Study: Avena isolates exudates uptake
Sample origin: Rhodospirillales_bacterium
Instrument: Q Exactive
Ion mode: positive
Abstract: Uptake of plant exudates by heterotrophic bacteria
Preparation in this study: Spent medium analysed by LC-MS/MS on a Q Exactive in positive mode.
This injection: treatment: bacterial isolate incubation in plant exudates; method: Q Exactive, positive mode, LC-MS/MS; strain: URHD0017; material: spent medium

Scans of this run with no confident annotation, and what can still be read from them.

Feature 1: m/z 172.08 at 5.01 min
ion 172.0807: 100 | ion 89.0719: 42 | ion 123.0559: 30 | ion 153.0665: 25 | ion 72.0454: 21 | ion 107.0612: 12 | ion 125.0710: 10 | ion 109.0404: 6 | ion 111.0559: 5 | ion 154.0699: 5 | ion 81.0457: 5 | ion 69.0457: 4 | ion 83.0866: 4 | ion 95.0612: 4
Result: Composition C7H11N2O3+; not identified further. The selected precursor is its M+1 isotope peak. Estimated probability 0.97.

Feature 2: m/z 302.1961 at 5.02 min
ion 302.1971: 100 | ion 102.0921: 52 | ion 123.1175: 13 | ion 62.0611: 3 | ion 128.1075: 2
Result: Fragments with one fitting formula: 123.1175 C9H15+, 102.0921 C5H12NO+.

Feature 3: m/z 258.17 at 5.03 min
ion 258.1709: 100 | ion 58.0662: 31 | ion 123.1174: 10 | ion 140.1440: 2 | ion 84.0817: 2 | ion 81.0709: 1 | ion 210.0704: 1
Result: Fragments with one fitting formula: 140.1440 C9H18N+, 123.1174 C9H15+.

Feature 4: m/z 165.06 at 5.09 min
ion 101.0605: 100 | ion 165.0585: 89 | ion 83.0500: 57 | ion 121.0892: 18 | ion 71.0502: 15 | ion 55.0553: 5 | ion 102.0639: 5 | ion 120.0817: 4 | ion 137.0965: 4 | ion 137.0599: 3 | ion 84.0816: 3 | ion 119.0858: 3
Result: Fragments with one fitting formula: 101.0605 C5H9O2+.

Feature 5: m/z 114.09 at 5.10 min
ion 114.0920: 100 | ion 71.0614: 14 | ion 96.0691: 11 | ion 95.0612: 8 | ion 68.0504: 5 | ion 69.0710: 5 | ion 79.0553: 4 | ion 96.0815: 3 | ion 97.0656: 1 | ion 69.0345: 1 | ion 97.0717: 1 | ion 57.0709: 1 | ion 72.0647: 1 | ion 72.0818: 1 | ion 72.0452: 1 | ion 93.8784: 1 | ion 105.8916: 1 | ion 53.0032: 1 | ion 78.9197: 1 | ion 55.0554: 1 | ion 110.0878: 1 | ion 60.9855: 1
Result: Fragments with one fitting formula: 68.0504 C4H6N+.

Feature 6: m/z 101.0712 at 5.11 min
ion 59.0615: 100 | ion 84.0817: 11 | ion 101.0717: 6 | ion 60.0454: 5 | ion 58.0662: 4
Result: No annotation.

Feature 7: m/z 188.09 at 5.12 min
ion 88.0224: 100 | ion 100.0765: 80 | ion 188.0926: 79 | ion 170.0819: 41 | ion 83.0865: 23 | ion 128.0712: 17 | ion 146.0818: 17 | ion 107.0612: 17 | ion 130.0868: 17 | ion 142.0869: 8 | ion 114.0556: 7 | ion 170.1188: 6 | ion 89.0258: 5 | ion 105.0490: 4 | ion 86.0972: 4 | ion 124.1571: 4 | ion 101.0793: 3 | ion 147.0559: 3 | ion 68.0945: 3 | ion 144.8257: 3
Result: Fragments with one fitting formula: 146.0818 C6H12NO3+, 114.0556 C5H8NO2+, 107.0612 C6H7N2+.

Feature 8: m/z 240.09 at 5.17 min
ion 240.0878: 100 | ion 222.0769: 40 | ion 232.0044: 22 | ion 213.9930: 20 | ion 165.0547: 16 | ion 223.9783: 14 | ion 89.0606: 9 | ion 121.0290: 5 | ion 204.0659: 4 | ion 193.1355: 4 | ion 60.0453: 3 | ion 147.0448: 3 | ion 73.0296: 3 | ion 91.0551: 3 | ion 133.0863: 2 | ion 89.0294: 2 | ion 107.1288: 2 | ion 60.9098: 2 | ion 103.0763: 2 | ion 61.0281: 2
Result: Likely calcium adduct ion: CaC8H16N4O2+. Estimated probability 0.51.

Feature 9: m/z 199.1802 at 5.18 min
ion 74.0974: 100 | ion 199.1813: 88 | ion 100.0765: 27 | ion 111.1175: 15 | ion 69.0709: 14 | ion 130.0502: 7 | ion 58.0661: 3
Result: Fragments with one fitting formula: 111.1175 C8H15+, 100.0765 C5H10NO+, 74.0974 C4H12N+.

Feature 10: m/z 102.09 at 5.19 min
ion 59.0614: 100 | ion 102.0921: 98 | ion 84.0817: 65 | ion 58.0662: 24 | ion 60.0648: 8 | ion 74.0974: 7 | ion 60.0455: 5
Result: Not annotated.

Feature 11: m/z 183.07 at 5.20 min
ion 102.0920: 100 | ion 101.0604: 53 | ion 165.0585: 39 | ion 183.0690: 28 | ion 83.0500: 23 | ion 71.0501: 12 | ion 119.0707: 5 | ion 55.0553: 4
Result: No annotation.

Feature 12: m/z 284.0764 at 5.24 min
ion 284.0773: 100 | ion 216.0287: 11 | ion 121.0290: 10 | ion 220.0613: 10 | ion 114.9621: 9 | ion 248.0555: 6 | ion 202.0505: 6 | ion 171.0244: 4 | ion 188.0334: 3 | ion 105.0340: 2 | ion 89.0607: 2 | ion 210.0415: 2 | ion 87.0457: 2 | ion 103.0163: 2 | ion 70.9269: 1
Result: Fragments with one fitting formula: 89.0607 C4H9O2+. Commonly read as 89.0607 (polyethylene glycol unit), though other structures fit.

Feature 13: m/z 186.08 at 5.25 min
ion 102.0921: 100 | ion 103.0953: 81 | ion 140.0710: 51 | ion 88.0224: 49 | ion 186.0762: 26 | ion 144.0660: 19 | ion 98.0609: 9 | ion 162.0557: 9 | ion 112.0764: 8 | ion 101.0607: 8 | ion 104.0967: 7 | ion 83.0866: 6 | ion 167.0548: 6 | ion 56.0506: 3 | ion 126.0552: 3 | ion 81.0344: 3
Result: No confident match or formula.

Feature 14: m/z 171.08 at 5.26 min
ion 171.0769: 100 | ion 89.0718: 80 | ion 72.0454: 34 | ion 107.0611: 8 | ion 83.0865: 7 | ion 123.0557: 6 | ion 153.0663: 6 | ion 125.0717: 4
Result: Fragments with one fitting formula: 83.0865 C6H11+.

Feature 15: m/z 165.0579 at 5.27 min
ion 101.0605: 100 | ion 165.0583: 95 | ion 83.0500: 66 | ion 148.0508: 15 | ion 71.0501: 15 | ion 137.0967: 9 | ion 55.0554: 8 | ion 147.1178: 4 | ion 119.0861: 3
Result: Fragments with one fitting formula: 101.0605 C5H9O2+.

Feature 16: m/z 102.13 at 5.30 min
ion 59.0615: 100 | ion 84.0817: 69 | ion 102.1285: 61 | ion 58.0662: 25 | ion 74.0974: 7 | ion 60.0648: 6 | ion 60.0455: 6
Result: Fragments with one fitting formula: 74.0974 C4H12N+.
